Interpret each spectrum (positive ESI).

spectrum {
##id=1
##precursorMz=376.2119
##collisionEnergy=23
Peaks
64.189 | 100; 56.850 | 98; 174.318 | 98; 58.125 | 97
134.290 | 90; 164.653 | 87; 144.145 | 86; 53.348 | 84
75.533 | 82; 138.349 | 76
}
Tentative composition C21H30NO5+. A better scan would help confirm this. Some main peaks are unassigned, so the spectrum may be mixed. RT = 3.8 min

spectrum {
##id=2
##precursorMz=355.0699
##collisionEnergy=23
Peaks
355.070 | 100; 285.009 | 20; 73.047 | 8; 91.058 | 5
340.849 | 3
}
Reads as siloxane background ion. RT = 3.8 min

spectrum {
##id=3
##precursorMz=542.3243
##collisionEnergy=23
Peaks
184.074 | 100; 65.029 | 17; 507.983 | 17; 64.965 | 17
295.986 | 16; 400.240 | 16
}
Tentatively the lipid LPC 20:5 (C28H48NO7P, [M+H]+). RT = 3.8 min

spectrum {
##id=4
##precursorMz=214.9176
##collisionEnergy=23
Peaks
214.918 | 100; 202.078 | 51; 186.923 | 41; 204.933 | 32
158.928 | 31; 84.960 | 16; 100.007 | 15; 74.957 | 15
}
Tentative composition C5HClNaO4S+. A better scan would help confirm this. RT = 3.9 min

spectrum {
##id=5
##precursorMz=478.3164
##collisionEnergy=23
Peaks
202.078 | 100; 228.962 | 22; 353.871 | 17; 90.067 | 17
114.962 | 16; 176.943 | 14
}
Tentative composition C27H44NO6+. A better scan would help confirm this. RT = 3.9 min

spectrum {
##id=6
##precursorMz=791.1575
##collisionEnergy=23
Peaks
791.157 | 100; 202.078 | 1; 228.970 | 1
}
Tentatively O=C1OCCOC(=O)c2ccc(cc2)C(=O)OCCOC(=O)c2ccc(cc2)C(=O)OCCOC(=O)c2ccc(cc2)C(=O)OCCOC(=O)c2ccc1cc2 (C40H32O16, [M+Na]+). This ion alone may not settle the call. RT = 3.9 min

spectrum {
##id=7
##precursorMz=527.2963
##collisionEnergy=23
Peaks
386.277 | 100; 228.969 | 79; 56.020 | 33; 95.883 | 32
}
Tentative composition C27H45NO7P+. What was isolated is the M+1 isotope of that ion. RT = 4.0 min

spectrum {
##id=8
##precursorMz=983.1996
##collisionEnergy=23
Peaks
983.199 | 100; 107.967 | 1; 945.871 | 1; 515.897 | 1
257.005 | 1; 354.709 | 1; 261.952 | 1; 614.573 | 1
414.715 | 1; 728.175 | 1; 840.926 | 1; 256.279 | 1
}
Tentative composition C50H40NaO20+. This ion alone may not settle the call. RT = 4.0 min

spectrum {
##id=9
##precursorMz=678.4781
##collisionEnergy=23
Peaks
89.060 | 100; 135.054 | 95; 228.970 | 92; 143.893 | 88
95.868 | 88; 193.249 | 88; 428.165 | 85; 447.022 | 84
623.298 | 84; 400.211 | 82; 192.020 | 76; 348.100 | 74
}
Tentative composition C35H68NO11+. A better scan would help confirm this. Some main peaks are unassigned, so the spectrum may be mixed. RT = 4.0 min

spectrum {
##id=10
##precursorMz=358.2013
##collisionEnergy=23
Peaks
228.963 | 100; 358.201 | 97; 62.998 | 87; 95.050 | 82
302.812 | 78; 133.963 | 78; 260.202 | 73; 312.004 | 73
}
The ion is C21H28NO4+. A better scan would help confirm this. RT = 4.0 min

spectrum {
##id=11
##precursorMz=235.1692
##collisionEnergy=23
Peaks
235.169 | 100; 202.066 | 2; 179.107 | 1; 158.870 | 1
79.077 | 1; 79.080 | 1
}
Tentative composition C15H23O2+. RT = 4.0 min

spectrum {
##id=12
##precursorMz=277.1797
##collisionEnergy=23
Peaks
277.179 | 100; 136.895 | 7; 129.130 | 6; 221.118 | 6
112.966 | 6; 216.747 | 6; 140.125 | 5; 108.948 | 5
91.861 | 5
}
Tentative composition C17H25O3+. A better scan would help confirm this. RT = 4.0 min

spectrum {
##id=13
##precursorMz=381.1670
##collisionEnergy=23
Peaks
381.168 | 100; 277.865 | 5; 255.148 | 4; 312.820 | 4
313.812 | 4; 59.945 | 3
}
Tentative composition C21H26NaO5+. This ion alone may not settle the call. RT = 4.1 min

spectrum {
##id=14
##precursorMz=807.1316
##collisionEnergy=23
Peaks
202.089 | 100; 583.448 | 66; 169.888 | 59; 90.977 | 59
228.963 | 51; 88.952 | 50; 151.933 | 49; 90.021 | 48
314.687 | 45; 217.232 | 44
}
Tentative composition C40H32KO16+. This ion alone may not settle the call. Some main peaks are unassigned, so the spectrum may be mixed. RT = 4.1 min

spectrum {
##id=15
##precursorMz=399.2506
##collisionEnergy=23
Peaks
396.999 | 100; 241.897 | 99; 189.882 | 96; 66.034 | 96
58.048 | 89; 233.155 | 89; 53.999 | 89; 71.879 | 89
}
Tentative composition C18H40O7P+. A better scan would help confirm this. The spectrum may be mixed. RT = 4.1 min

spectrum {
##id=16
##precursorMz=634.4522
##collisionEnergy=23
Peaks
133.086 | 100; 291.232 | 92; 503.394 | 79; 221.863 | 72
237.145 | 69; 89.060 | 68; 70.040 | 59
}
Fragment formulas: 291.232 C19H31O2+, 133.086 C6H13O3+. Tentatively Nonoxynol-9, CCCCCCCCCc1ccc(OCCOCCOCCOCCOCCOCCOCCOCCOCCO)cc1 (C33H60O10, [M+NH4]+). RT = 4.1 min.
Chance of each structure for C33H60O10 [M+NH4]+: Nonoxynol-9, CCCCCCCCCc1ccc(OCCOCCOCCOCCOCCOCCOCCOCCOCCO)cc1 0.69 | none of these 0.31

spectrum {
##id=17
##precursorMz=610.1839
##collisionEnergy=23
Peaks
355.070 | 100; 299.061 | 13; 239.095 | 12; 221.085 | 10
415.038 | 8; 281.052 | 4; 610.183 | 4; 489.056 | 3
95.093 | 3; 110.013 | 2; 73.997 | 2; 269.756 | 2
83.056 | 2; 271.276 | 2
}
Reads as siloxane background ion. RT = 4.1 min

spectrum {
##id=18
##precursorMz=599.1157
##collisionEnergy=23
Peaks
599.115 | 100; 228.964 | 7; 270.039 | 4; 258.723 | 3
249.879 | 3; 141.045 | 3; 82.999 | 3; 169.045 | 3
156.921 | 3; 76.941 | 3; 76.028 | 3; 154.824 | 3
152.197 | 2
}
Tentative composition C30H24NaO12+. A better scan would help confirm this. RT = 4.1 min

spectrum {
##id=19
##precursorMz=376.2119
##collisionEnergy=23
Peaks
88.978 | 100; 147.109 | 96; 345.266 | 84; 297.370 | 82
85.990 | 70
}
Tentative composition C21H30NO5+. This ion alone may not settle the call. Some main peaks are unassigned, so the spectrum may be mixed. RT = 4.1 min

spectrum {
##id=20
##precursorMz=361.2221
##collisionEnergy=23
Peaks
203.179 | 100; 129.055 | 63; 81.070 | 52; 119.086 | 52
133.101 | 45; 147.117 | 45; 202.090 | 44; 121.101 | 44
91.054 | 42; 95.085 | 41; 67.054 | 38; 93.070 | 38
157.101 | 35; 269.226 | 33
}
Tentatively Tributyl citrate, CCCCOC(=O)CC(O)(CC(=O)OCCCC)C(=O)OCCCC (C18H32O7, [M+H]+). A better scan would help confirm this. The spectrum may be mixed. RT = 4.1 min.
Chance of each structure for C18H32O7 [M+H]+: Tributyl citrate, CCCCOC(=O)CC(O)(CC(=O)OCCCC)C(=O)OCCCC 0.57 | CCCCOC(=O)CC(O)(CC(=O)OCC(C)C)C(=O)OCCCC 0.04 | none of these 0.39

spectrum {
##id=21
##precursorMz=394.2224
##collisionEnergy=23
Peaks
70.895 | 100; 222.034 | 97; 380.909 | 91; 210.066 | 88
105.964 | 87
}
Tentative composition C21H32NO6+. This ion alone may not settle the call. Some main peaks are unassigned, so the spectrum may be mixed. RT = 4.1 min

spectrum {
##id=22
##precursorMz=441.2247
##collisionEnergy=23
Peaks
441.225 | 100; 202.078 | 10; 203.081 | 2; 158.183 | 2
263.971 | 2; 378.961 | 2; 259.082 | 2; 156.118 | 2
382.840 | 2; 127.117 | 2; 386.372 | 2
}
Tentative composition C24H34NaO6+. This ion alone may not settle the call. RT = 4.1 min

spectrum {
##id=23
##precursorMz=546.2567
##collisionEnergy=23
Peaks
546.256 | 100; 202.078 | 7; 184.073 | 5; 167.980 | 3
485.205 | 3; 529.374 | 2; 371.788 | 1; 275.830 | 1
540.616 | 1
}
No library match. Ranked ion formulas (unconfirmed): C29H37N3NaO6+ (64% of fragment height). RT = 4.1 min

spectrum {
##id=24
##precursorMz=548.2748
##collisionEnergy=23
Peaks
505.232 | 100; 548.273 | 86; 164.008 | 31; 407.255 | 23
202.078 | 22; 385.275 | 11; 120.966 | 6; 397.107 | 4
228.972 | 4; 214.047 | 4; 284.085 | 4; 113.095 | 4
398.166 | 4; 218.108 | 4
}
Tentatively the lipid LPE 22:6 (C27H44NO7P, [M+Na]+). RT = 4.1 min

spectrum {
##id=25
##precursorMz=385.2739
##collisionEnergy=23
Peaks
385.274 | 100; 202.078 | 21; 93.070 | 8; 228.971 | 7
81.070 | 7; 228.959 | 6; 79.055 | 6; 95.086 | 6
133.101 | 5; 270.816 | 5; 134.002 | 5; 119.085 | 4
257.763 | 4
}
Tentative composition C25H37O3+. A better scan would help confirm this. RT = 4.2 min

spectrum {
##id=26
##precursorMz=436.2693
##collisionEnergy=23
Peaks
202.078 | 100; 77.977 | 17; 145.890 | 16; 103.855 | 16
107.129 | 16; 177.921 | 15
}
Tentative composition C24H38NO6+. A better scan would help confirm this. RT = 4.2 min

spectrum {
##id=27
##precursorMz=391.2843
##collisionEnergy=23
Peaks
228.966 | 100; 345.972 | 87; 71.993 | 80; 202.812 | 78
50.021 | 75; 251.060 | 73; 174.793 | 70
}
Tentative composition C24H39O4+. A better scan would help confirm this. Some main peaks are unassigned, so the spectrum may be mixed. RT = 4.2 min

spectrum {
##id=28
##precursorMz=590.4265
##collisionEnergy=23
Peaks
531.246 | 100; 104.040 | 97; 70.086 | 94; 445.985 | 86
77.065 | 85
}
Tentative composition C31H60NO9+. A better scan would help confirm this. Some main peaks are unassigned, so the spectrum may be mixed. RT = 4.2 min

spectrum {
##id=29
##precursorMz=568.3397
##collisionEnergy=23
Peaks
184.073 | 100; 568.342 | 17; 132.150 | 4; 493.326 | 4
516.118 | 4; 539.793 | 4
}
Tentatively the lipid LPC 22:6 (C30H50NO7P, [M+H]+). RT = 4.2 min

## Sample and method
Source: Homo sapiens
Instrument: Thermo Orbitrap Exploris 240
Time: 24 hours post infection
Material: cultured fibroblast cells
Treatment: HCMV infection (TB40/E-GFP)
Strain: HFF-hTERT fibroblasts
Run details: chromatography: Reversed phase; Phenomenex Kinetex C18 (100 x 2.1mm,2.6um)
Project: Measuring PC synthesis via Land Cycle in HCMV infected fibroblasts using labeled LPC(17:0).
